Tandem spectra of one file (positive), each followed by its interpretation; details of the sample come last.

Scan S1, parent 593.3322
593.3320(16) [precursor] 469.2567(7) 468.2493(13) [C26H34N3O5+] 345.1735(5) 344.1727(100) [C19H24N2O4+•] 343.1649(39) [C19H23N2O4+] 285.1599(7) [C17H21N2O2+] 271.1445(3) 180.1022(2) 126.0912(2)
C33H45N4O6+; most likely C33H44N4O6 as [M+H]+. No structure assigned. (p = 0.74). RT 232 s.
Candidates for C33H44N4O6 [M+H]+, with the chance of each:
- CCC1=C(C)C(Cc2[nH]c(C=C3N=C(CC4NC(=O)C(C)C4CC)C(C)=C3CCC(=O)O)c(CCC(=O)O)c2C)NC1=O (in silico): 0.16
- not listed: 0.84

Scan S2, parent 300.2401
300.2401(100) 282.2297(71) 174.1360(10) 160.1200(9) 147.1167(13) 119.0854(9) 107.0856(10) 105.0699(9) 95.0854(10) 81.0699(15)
Ion formula C21H31O+; adduct and structure open. The selected precursor is its M+1 isotope peak. RT 233 s.

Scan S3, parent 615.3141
615.3157(41) [precursor] 366.1542(31) 365.1470(18) [C19H22N2NaO4+] 325.0719(21) 313.1518(19) [C16H22N2NaO3+] 203.0340(39) [C11H7O4+] 202.0835(100) [C10H13NNaO2+] 190.0838(30) [C9H13NNaO2+] 148.0732(28) [C7H11NNaO+] 121.0648(35) [C8H9O+]
Tentatively Urobilinogen, CCC1=C(C)C(Cc2[nH]c(Cc3[nH]c(CC4NC(=O)C(C)=C4CC)c(C)c3CCC(=O)O)c(CCC(=O)O)c2C)NC1=O (C33H44N4O6, [M+Na]+). Class: Tetrapyrroles and derivatives. (p = 0.59). RT 233 s.
Candidates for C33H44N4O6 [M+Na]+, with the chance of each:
- Urobilinogen, CCC1=C(C)C(Cc2[nH]c(Cc3[nH]c(CC4NC(=O)C(C)=C4CC)c(C)c3CCC(=O)O)c(CCC(=O)O)c2C)NC1=O: 0.59
- CCC1=C(C)C(Cc2[nH]c(Cc3[nH]c(CC4NC(=O)C(CC)=C4C)c(C)c3CCC(=O)O)c(CCC(=O)O)c2C)NC1=O: 0.04
- not listed: 0.37

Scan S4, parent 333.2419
333.2415(100) [precursor] 315.2318(56) [C21H31O2+] 315.1953(25) 301.1557(26) 297.2205(48) [C21H29O+] 269.2262(29) [C20H29+] 257.1647(99) 175.1483(25) [C13H19+] 159.1166(23) [C12H15+] 95.0855(65) [C7H11+]
Ion formula C21H33O3+; adduct and structure open. Class: Steroids and steroid derivatives. (p = 0.99). RT 235 s.
Candidates, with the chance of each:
- CC(O)C1CCC2C3CCC4=CC(=O)CC(O)C4(C)C3CCC12C as [M+H]+: 0.06
- CC(O)C1CCC2C3=CC(=O)C4CC(O)CCC4(C)C3CCC21C as [M+H]+ (in silico): 0.06
- CC(O)C1CCC2C3CC(=O)C4CC(O)C(O)CC4(C)C3CCC12C as [M+H-H2O]+: 0.05
- not listed: 0.83

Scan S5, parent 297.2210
297.2200(94) [precursor] 279.2094(19) 251.1796(21) [C19H23+] 159.1167(18) [C12H15+] 133.1012(19) [C10H13+] 126.0914(100) 125.0842(25) 124.0755(39) 83.0856(69) [C6H11+] 55.0547(43) [C4H7+]
Ion formula probably C21H29O+. (p = 0.84). RT 235 s.
Candidates, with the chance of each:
- 17alpha-hydroxypregnenolone, CC(=O)C1(O)CCC2C3CC=C4CC(O)CCC4(C)C3CCC21C as [M+H-2H2O]+: 0.12
- C=C1CC2(CC)C(=C)CCC2C2CCC3=CC(=O)CCC3C12 as [M+H]+: 0.08
- Alfaxalone, CC(=O)C1CCC2C3CCC4CC(O)CCC4(C)C3C(=O)CC12C as [M+H-2H2O]+: 0.07
- not listed: 0.73

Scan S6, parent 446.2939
428.3196(19) 279.2324(15) [C18H31O2+] 150.0582(100) [C5H12NO2S+] 133.0317(55) [C5H9O2S+] 109.1010(18) [C8H13+] 104.0527(47) [C4H10NS+] 102.0547(30) [C4H8NO2+] 95.0854(23) [C7H11+] 69.0702(14) [C5H9+] 56.0499(17) [C3H6N+]
C23H44NO5S+; most likely C23H43NO5S as [M+H]+. No structure assigned. (p = 0.89). RT 240 s.

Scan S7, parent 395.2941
395.2952(100) [precursor] 377.2819(32) 251.1793(14) [C19H23+] 243.0866(16) 197.1321(14) [C15H17+] 159.1166(23) [C12H15+] 147.1163(21) [C11H15+] 109.1010(15) [C8H13+] 107.0857(14) [C8H11+] 95.0855(16) [C7H11+]
Ion formula C27H39O2+; adduct and structure open. (p = 1.00). RT 241 s.

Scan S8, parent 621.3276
589.3005(15) [C33H41N4O6+] 465.2228(33) 464.2181(47) [C26H30N3O5+] 421.2363(8) [C27H33O4+] 392.1960(8) [C23H26N3O3+] 373.1756(100) [C20H25N2O5+] 348.2080(19) 346.1902(19) [C22H24N3O+] 333.1844(14) [C23H25O2+] 299.1374(10)
Ion formula probably C34H45N4O7+. (p = 0.74). RT 241 s.

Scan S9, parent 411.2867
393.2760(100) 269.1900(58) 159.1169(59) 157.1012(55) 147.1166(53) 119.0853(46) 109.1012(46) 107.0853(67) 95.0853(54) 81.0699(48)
Precursor loses H2O to 393.2760. Low-mass fragments fit 159.1169 C12H15+, 157.1012 C12H13+, 147.1166 C11H15+, 119.0853 C9H11+, 109.1012 C8H13+, 107.0853 C8H11+, 95.0853 C7H11+, 81.0699 C6H9+. No confident formula. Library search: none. RT 242 s.

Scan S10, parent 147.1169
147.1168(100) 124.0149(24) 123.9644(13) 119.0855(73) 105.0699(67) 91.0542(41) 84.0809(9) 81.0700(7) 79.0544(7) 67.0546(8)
Precursor loses C2H4 to 119.0855, C3H6 to 105.0699, C4H8 to 91.0542. Low-mass fragments fit 119.0855 C9H11+, 105.0699 C8H9+, 91.0542 C7H7+, 81.0700 C6H9+, 79.0544 C6H7+, 67.0546 C5H7+. No confident formula. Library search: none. RT 245 s.

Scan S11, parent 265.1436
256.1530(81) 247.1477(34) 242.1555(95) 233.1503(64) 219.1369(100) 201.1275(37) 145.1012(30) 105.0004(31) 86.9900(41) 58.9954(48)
C15H21O4+; most likely C15H20O4 as [M+H]+. No structure assigned. RT 246 s.

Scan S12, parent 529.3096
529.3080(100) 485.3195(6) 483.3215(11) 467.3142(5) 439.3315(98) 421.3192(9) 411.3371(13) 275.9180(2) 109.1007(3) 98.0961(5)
Tentative formulas, best first: C30H45N2O4S+ (89% of fragment height). Top candidate: [M+H]+ of C30H44N2O4S. If C30H45N2O4S+: main product ions: 485.3195 C29H45N2O2S+, 483.3215 C29H43N2O4+, 467.3142 C30H43O4+, 439.3315 C28H43N2O2+, 411.3371 C27H43N2O+, 98.0961 C6H12N+. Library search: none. RT 246 s.

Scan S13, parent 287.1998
287.2003(100) [precursor] 269.1874(35) 241.1951(54) [C18H25+] 237.1597(80) 231.1383(15) [C15H19O2+] 185.1324(15) [C14H17+] 168.1381(13) 159.1168(17) [C12H15+] 99.0804(16) [C6H11O+] 95.0855(17) [C7H11+]
Ion formula C19H27O2+; adduct and structure open. (p = 1.00). RT 247 s.

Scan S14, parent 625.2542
488.1697(38) [C28H26NO7+] 325.1086(17) 291.1707(41) [C16H23N2O3+] 201.0544(96) [C12H9O3+] 184.0966(23) [C9H14NO3+] 177.0548(25) [C10H9O3+] 166.0862(53) [C9H12NO2+] 148.0758(24) [C9H10NO+] 126.0913(26) [C7H12NO+] 121.0647(100) [C8H9O+]
C36H37N2O8+; most likely C36H36N2O8 as [M+H]+. No structure assigned. (p = 0.89). RT 248 s.
Candidates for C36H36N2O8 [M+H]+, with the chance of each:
- Cannabisin D, COc1cc(C2c3cc(O)c(OC)cc3C=C(C(=O)NCCc3ccc(O)cc3)C2C(=O)NCCc2ccc(O)cc2)ccc1O: 0.10
- Grossamide or its isomer, COc1cc(C2Oc3c(OC)cc(C=CC(=O)NCCc4ccc(O)cc4)cc3C2C(=O)NCCc2ccc(O)cc2)ccc1O: 0.09
- Heliotropamide, COc1cc(C=C2C(=O)N(CCc3ccc(O)cc3)C(c3ccc(O)c(OC)c3)C2C(=O)NCCc2ccc(O)cc2)ccc1O: 0.05
- COc1cc(C=C(C(=O)NCCc2ccc(O)cc2)C(=Cc2ccc(O)c(OC)c2)C(=O)NCCc2ccc(O)cc2)ccc1O: 0.05
- COc1cc(C2c3cc(O)c(OC)cc3C(=CC(=O)NCCc3ccc(O)cc3)C2C(=O)NCCc2ccc(O)cc2)ccc1O: 0.05
- not listed: 0.66

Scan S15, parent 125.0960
125.0961(100) [precursor] 107.0855(19) [C8H11+] 97.1012(27) [C7H13+] 84.9598(39) 81.0700(30) [C6H9+] 79.0544(19) [C6H7+] 69.0702(20) [C5H9+] 67.0546(11) [C5H7+] 55.0547(69) [C4H7+] 55.0184(12) [C3H3O+]
C8H13O+; most likely C8H12O as [M+H]+. No structure assigned. (p = 0.79). RT 249 s.

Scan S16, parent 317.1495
317.1528(8) [precursor] 299.2370(11) 285.1233(100) [C16H17N2O3+] 281.2265(11) 271.2060(10) 257.1284(97) [C15H17N2O2+] 243.1132(13) [C14H15N2O2+] 229.1337(15) [C14H17N2O+] 212.1062(7) [C14H14NO+] 121.1012(8)
C17H21N2O4+; most likely C17H20N2O4 as [M+H]+. No structure assigned. (p = 0.81). RT 250 s.

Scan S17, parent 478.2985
478.2982(52) [precursor] 398.3415(38) [C27H44NO+] 380.3310(100) [C27H42N+] 98.0965(1)
Ion formula probably C27H44NO4S+. (p = 0.74). RT 251 s.

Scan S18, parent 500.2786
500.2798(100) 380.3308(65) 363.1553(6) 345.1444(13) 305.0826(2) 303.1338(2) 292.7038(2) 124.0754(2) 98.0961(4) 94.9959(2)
Ion formula probably C27H43NNaO4S+. Another ion of the same compound would help confirm this. RT 254 s.

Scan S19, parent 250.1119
250.1120(49) [precursor] 194.0494(14) [C7H8N5S+] 182.0494(100) [C6H8N5S+] 165.0226(2) 136.1201(4) 135.1167(2) 134.0459(5) [C5H4N5+] 95.0855(2) 81.0700(3) 69.0702(16) [C5H9+]
Tentatively N-(3-methylbut-2-enyl)-2-methylsulfanyl-7H-purin-6-amine, CSc1nc(NCC=C(C)C)c2[nH]cnc2n1 (C11H15N5S, [M+H]+). (p = 0.51). RT 254 s.
Candidates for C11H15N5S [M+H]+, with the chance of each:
- N-(3-methylbut-2-enyl)-2-methylsulfanyl-7H-purin-6-amine, CSc1nc(NCC=C(C)C)c2[nH]cnc2n1: 0.51
- not listed: 0.49

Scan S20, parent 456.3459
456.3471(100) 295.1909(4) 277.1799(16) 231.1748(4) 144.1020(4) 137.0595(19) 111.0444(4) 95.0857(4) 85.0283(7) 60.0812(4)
Low-mass fragments fit 144.1020 C7H14NO2+, 111.0444 C6H7O2+, 95.0857 C7H11+, 85.0283 C4H5O2+, 60.0812 C3H10N+. Tentative formulas, best first: C29H46NO3+ (91% of fragment height). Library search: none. RT 255 s.

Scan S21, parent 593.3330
593.3300(21) [precursor] 469.2520(8) 468.2471(16) 345.1731(9) 344.1727(100) [C19H24N2O4+•] 343.1650(41) [C19H23N2O4+] 323.0611(4) 285.1586(9) 271.1427(4) 123.0442(5) [C7H7O2+]
C33H45N4O6+; most likely C33H44N4O6 as [M+H]+. No structure assigned. (p = 0.73). RT 255 s.
Candidates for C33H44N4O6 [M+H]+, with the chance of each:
- CCC1=C(C)C(Cc2[nH]c(C=C3N=C(CC4NC(=O)C(C)C4CC)C(C)=C3CCC(=O)O)c(CCC(=O)O)c2C)NC1=O (in silico): 0.16
- not listed: 0.84

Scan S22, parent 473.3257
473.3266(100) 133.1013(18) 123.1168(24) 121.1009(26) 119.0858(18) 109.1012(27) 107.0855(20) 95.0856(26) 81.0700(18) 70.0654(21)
Low-mass fragments fit 133.1013 C10H13+, 123.1168 C9H15+, 119.0858 C9H11+, 109.1012 C8H13+, 107.0855 C8H11+, 95.0856 C7H11+, 81.0700 C6H9+, 70.0654 C4H8N+. No confident formula. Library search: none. RT 256 s.

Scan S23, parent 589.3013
589.3032(41) [precursor] 466.2335(70) [C26H32N3O5+] 465.2241(61) 464.2184(92) [C26H30N3O5+] 450.2021(33) [C25H28N3O5+] 406.2137(15) [C26H30O4+•] 390.1798(22) 301.1543(11) [C17H21N2O3+] 299.1386(100) [C17H19N2O3+] 81.0697(9) [C6H9+]
C33H41N4O6+; most likely C33H40N4O6 as [M+H]+. No structure assigned. Class: Tetrapyrroles and derivatives. (p = 0.90). RT 257 s.

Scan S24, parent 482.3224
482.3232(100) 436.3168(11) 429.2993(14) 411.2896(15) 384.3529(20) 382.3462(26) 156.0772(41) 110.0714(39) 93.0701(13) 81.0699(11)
Precursor loses CH2O2 to 436.3168. Low-mass fragments fit 156.0772 C6H10N3O2+, 110.0714 C5H8N3+, 93.0701 C7H9+, 81.0699 C6H9+. No confident formula. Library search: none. RT 257 s.

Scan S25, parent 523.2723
523.2690(11) [precursor] 443.3156(100) [C28H43O4+] 425.3031(7) 219.1380(11) [C14H19O2+] 215.1436(3) 201.1274(6) [C14H17O+] 199.1116(2) 145.1012(2) 107.0855(2) 95.0855(2)
Ion formula probably C28H43O7S+. (p = 0.62). RT 257 s.

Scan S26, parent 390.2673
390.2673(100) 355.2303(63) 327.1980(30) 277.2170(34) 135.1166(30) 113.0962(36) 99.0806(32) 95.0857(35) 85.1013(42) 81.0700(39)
Precursor loses H2O + NH3 to 355.2303. Tentative formulas, best first: C20H40NO4S+ (94% of fragment height). Top candidate: [M+H]+ of C20H39NO4S. If C20H40NO4S+: fragments: 355.2303 C20H35O3S+, 327.1980 C18H31O3S+, 277.2170 C18H29O2+, 113.0962 C7H13O+, 99.0806 C6H11O+, 95.0857 C7H11+, 85.1013 C6H13+, 81.0700 C6H9+. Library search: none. RT 258 s.

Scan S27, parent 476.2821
476.2816(51) [precursor] 396.3260(37) [C27H42NO+] 378.3155(100) [C27H40N+] 233.1160(1) 189.1275(1) 187.1112(1) 173.1315(1) 107.0854(2) 81.0697(2)
Ion formula probably C27H42NO4S+. A better scan would help confirm this. (p = 0.89). RT 260 s.

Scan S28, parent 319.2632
301.2524(48) [C21H33O+] 283.2419(100) [C21H31+] 201.1636(21) [C15H21+] 175.1481(18) [C13H19+] 161.1324(24) [C12H17+] 147.1164(18) [C11H15+] 135.1167(19) 121.1009(16) 95.0854(27) [C7H11+] 81.0700(22) [C6H9+]
[M+H]+ of C21H34O2; a weak lead is 3alpha-hydroxy-5alpha-pregnan-20-one, CC(=O)C1CCC2C3CCC4CC(O)CCC4(C)C3CCC12C or something close to it. (p = 0.52). RT 261 s.
Candidates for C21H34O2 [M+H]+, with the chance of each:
- 3alpha-hydroxy-5alpha-pregnan-20-one, CC(=O)C1CCC2C3CCC4CC(O)CCC4(C)C3CCC12C: 0.28
- CC(=O)C1CCC2C3CCC4CC(C)(O)CCC4C3CCC12C: 0.06
- CC(=O)C1CCC2C3CCC4(C)CC(O)CCC4C3CCC12C: 0.04
- CC=C1CCC2C3CCC4CC(O)CCC4(C)C3C(O)CC12C: 0.03
- not listed: 0.59

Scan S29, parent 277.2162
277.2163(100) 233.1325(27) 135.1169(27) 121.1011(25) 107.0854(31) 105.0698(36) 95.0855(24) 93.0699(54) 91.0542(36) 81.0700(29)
Low-mass fragments fit 107.0854 C8H11+, 105.0698 C8H9+, 95.0855 C7H11+, 93.0699 C7H9+, 91.0542 C7H7+, 81.0700 C6H9+. No confident formula. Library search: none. RT 262 s.

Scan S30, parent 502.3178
502.3120(46) [precursor] 442.2944(100) [C27H40NO4+] 271.2054(71) [C19H27O+] 253.1949(42) [C19H25+] 179.0699(15) [C10H11O3+] 159.1165(12) [C12H15+] 157.1014(17) [C12H13+] 114.0549(11) [C5H8NO2+] 104.1070(74) [C5H14NO+] 100.0392(26) [C4H6NO2+]
C29H44NO6+; most likely C29H43NO6 as [M+H]+. No structure assigned. A better scan would help confirm this. (p = 0.73). RT 264 s.

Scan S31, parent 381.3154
381.3142(100) [precursor] 363.3056(19) [C27H39+] 317.2477(89) 161.1323(21) [C12H17+] 159.1167(23) [C12H15+] 145.1014(17) [C11H13+] 109.1013(23) [C8H13+] 107.0855(20) [C8H11+] 95.0854(21) [C7H11+] 81.0701(27) [C6H9+]
Ion formula probably C27H41O+. (p = 0.53). RT 265 s.
Candidates, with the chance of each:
- C=C(C)C=CC=C(C)C1=CCC2C3CCC4CC(O)CCC4(C)C3CCC12C as [M+H]+: 0.10
- CC(C)CC(=O)CC(C)(O)C1CCC2C3CC=C4CC(O)CCC4(C)C3CCC21C as [M+H-2H2O]+: 0.06
- CC(C)(O)C=CCC(C)(O)C1CCC2C3CC=C4CC(O)CCC4(C)C3CCC21C as [M+H-2H2O]+ (in silico): 0.03
- not listed: 0.81

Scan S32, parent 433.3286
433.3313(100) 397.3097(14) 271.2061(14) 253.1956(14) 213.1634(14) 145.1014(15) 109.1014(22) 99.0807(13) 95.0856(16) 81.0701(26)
Low-mass fragments fit 145.1014 C11H13+, 109.1014 C8H13+, 99.0807 C6H11O+, 95.0856 C7H11+, 81.0701 C6H9+. Tentative formulas, best first: C25H46NaO4+ (75% of fragment height). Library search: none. RT 268 s.

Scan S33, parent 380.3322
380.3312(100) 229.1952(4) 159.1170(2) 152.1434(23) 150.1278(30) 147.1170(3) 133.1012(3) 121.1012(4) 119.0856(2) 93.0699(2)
Tentative formulas, best first: C27H42N+ (100% of fragment height). If C27H42N+: fragments: 229.1952 C17H25+, 159.1170 C12H15+, 152.1434 C10H18N+, 150.1278 C10H16N+, 147.1170 C11H15+, 133.1012 C10H13+, 119.0856 C9H11+, 93.0699 C7H9+. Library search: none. RT 270 s.

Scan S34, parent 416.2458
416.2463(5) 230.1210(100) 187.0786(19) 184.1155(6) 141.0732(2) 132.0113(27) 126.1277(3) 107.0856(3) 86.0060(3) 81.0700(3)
Tentative formulas, best first: C21H38NO5S+ (97% of fragment height). Top candidate: [M+H]+ of C21H37NO5S. If C21H38NO5S+: fragments: 230.1210 C11H20NO2S+, 187.0786 C9H15O2S+, 184.1155 C10H18NS+, 132.0113 C4H6NO2S+. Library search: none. RT 271 s.

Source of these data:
Source given for the study: environmental samples
MS platform: Q Exactive
Sample metadata: method: C18 reversed-phase, positive mode, Q Exactive DDA
Dataset: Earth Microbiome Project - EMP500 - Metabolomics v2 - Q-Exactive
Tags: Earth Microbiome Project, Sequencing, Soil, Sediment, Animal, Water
